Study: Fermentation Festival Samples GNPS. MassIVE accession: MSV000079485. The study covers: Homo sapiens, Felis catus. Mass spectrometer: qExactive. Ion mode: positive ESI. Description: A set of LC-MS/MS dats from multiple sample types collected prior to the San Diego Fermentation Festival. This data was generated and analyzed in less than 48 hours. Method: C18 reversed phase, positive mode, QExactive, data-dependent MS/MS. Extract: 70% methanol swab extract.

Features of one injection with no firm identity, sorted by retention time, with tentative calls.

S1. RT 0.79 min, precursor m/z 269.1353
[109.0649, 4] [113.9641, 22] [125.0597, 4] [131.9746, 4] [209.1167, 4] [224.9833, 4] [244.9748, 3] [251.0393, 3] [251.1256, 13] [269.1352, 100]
Unknown.

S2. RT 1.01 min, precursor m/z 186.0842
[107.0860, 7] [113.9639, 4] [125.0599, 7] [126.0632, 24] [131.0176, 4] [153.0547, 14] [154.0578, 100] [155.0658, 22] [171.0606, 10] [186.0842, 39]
Composition C9H13O4+; not identified further. The selected precursor is its M+1 isotope peak.

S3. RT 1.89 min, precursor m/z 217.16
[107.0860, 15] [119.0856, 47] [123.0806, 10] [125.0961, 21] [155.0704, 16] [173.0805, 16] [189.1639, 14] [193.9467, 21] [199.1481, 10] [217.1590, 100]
Small ions: 125.0961 C8H13O+, 123.0806 C8H11O+, 119.0856 C9H11+, 107.0860 C8H11+.
